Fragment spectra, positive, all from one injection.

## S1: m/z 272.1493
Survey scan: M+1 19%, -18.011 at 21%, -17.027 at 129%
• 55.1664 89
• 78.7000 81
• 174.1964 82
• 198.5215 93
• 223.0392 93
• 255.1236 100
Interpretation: Composition C13H22NO5+; not identified further. A better scan would help confirm this. Much of the strong signal is not assigned to this ion. Retention time: 10.7 min. Energy setting: 30.

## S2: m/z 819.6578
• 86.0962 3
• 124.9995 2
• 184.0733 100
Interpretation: Likely formula C45H88NO8P ([M+NH4]+, ion C45H92N2O8P+). Confidence 0.74. Retention time: 10.7 min. Energy setting: 30.
Peaks:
  184.0733 C5H15NO4P+

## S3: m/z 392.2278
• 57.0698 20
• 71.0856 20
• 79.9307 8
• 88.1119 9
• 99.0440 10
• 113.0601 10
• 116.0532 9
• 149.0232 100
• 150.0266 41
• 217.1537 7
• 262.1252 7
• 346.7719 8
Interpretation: Ion formula probably C18H34NO8+. This spectrum alone may not be enough to confirm it. Confidence 0.66. The spectrum may be mixed. Retention time: 10.7 min. Energy setting: 30.
Peaks:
  57.0698 C4H9+
  71.0856 C5H11+
  88.1119 C5H14N+
  99.0440 C5H7O2+
  113.0601 C6H9O2+
  149.0232 C8H5O3+

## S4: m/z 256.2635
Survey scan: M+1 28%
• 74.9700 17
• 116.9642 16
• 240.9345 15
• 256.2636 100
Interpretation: Ion formula probably C16H34NO+. Retention time: 10.7 min. Energy setting: 30.

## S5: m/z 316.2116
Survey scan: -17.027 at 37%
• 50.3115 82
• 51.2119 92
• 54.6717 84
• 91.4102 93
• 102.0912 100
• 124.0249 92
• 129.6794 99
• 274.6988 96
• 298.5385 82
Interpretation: Ion formula probably C16H30NO5+. Much of the strong signal is not assigned to this ion. Retention time: 10.7 min. Energy setting: 30.

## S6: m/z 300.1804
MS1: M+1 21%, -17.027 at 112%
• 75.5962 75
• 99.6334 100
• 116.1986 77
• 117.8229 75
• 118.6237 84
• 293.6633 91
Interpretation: Ion formula probably C15H26NO5+. A better scan would help confirm this. Much of the strong signal is not assigned to this ion. Retention time: 10.7 min. Energy setting: 30.

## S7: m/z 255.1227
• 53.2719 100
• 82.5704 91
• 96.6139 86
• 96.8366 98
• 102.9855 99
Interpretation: Ion formula probably C13H19O5+. This ion alone may not settle the call. Much of the strong signal is not assigned to this ion. The spectrum may be mixed. Retention time: 10.7 min. Energy setting: 30.

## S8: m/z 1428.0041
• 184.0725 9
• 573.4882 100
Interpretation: Composition C78H145N2O16P2+; not identified further. This ion alone may not settle the call. Much of the strong signal is not assigned to this ion. Retention time: 10.8 min. Energy setting: 30.

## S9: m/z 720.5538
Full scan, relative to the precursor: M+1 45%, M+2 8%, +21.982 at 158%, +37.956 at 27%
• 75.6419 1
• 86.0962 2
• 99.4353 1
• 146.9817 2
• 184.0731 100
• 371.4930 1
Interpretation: Lipid PC 31:0 (C39H78NO8P, [M+H]+); chains and positions are not fixed. Confidence 0.91. Retention time: 10.7 min. Energy setting: 30.
Peaks:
  184.0731 C5H15NO4P+

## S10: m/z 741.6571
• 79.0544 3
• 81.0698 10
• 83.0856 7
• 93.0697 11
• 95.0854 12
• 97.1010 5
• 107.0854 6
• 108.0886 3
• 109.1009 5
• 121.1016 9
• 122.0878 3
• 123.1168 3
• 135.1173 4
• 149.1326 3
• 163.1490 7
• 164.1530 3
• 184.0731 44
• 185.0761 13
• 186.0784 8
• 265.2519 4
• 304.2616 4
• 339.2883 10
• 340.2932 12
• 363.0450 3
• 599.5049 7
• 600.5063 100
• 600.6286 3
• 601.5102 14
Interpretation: Fragments with one fitting formula: 107.0854 C8H11+, 95.0854 C7H11+, 93.0697 C7H9+, 83.0856 C6H11+, 81.0698 C6H9+. The spectrum may be mixed. Retention time: 10.7 min. Energy setting: 30.

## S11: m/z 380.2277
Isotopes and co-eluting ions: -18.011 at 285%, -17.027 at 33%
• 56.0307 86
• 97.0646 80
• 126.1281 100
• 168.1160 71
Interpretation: Ion formula probably C17H34NO8+. This ion alone may not settle the call. Confidence 0.73. Retention time: 10.7 min. Energy setting: 30.
Peaks:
  97.0646 C6H9O+
  126.1281 C8H16N+

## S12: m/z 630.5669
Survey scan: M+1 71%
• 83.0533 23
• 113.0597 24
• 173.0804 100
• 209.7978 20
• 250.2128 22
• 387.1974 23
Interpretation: Tentative formulas, best first: C37H76NO6+ 0.64. If right, neutral C37H72O6, [M+NH4]+. If C37H76NO6+: fragments: 173.0804 C8H13O4+, 113.0597 C6H9O2+. Retention time: 10.7 min. Energy setting: 30.

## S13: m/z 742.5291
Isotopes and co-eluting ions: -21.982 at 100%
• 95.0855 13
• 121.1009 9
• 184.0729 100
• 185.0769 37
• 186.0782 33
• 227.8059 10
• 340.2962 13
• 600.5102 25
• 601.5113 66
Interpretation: Ion formula probably C41H75NO8P+. The selected precursor is its M+2 isotope peak. Confidence 0.79. Retention time: 10.7 min. Energy setting: 30.

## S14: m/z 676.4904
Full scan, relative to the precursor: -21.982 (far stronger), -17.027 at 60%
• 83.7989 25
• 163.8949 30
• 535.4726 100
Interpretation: Ion formula probably C36H71NO8P+. Likely class: Glycerophospholipids. A better scan would help confirm this. Confidence 0.89. Retention time: 10.7 min. Energy setting: 30.

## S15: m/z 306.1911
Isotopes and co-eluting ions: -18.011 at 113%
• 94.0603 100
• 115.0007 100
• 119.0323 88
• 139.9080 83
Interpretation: Ion formula probably C14H28NO6+. This ion alone may not settle the call. Much of the strong signal is not assigned to this ion. Retention time: 10.7 min. Energy setting: 30.

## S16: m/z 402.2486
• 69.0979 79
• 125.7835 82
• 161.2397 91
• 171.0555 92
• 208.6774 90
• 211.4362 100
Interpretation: Ion formula probably C20H36NO7+. A better scan would help confirm this. Much of the strong signal is not assigned to this ion. The spectrum may be mixed. Retention time: 10.7 min. Energy setting: 30.

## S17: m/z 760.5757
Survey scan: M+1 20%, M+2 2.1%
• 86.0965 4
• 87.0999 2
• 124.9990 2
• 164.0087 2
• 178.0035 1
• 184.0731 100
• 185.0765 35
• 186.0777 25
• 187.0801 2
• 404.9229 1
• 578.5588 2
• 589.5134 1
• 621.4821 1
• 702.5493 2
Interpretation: Lipid PC 34:2 (C42H80NO8P, [M+H]+); chains and positions are not fixed. The selected precursor is its M+2 isotope peak. Confidence 0.92. Retention time: 10.7 min. Energy setting: 30.

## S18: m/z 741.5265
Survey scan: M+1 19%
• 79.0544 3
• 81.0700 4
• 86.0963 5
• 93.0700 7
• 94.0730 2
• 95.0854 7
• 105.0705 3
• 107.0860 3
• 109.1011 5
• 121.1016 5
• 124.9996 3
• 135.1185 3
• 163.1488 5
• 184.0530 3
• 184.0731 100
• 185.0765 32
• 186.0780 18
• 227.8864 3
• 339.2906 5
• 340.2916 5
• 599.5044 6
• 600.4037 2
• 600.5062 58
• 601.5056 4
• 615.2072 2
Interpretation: Composition C41H75NO8P+; not identified further. The selected precursor is its M+1 isotope peak. Retention time: 10.7 min. Energy setting: 30.

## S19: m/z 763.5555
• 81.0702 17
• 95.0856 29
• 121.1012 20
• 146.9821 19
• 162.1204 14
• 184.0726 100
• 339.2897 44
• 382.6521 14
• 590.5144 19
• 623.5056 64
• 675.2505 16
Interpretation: Fragments with one fitting formula: 121.1012 C9H13+, 95.0856 C7H11+, 81.0702 C6H9+. The spectrum may be mixed. Retention time: 10.7 min. Energy setting: 30.

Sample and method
Organism: Caenorhabditis elegans
MS platform: Thermo Orbitrap ID-X Tribrid
Sample: time: day 1 adult; material: whole worms (day 1 adults); medium: NGM plates with OP50, 51 mM NaCl; genotype: wild type; method: positive mode lipidomics, C18; chromatography: Reversed phase; Thermo Accucore Vanquish C18+ UHPLC (100 x 2.1mm, 1.5um)
Dataset: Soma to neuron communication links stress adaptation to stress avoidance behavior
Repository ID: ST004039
